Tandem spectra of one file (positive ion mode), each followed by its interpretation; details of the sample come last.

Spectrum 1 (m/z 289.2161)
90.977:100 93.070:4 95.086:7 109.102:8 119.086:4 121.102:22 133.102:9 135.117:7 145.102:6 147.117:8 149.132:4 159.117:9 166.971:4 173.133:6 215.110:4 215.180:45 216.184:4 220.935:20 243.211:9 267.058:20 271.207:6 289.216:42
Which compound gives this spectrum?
Composition C19H29O2+; not identified further. Some main peaks are unassigned, so the spectrum may be mixed. Retention time: 4.8 min.

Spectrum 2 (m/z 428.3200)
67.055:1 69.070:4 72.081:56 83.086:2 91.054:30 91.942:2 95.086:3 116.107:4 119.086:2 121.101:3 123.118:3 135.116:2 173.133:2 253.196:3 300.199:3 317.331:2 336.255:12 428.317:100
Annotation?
By mass alone: 121.101 C9H13+, 116.107 C6H14NO+, 91.054 C7H7+, 72.081 C4H10N+, 69.070 C5H9+. Formula candidates: C24H46NO3S+ (score 0.50, explains 84%). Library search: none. Retention time: 4.8 min.

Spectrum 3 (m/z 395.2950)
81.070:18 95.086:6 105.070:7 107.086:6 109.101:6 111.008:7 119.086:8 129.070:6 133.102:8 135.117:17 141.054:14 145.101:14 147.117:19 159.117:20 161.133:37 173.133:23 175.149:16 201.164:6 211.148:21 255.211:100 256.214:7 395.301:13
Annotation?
Composition C27H39O2+; not identified further. A better scan would help confirm this. (p = 0.91). Retention time: 4.8 min.
Possible structures for C27H40O3 [M+H-H2O]+ (probability): 0.26 Calcipotriol, C=C1C(=CC=C2CCCC3(C)C2CCC3C(C)C=CC(O)C2CC2)CC(O)CC1O | 0.74 not listed
Assigned peaks: 255.211: C19H27+ | 211.148: C16H19+ | 201.164: C15H21+ | 175.149: C13H19+ | 173.133: C13H17+ | 161.133: C12H17+ | 159.117: C12H15+ | 147.117: C11H15+ | 145.101: C11H13+ | 135.117: C10H15+ | 133.102: C10H13+ | 129.070: C10H9+ | 119.086: C9H11+ | 109.101: C8H13+ | 107.086: C8H11+ | 105.070: C8H9+ | 95.086: C7H11+ | 81.070: C6H9+

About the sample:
Organism: Rattus norvegicus
Mass spectrometer: Q Exactive
Preparation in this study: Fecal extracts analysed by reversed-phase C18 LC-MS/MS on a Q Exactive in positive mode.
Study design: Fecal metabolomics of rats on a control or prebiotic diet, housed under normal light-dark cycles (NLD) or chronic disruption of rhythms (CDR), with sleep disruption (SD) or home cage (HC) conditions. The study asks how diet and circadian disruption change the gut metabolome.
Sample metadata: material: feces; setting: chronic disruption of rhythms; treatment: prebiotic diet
Project: ONR Primary - Rat - fecal
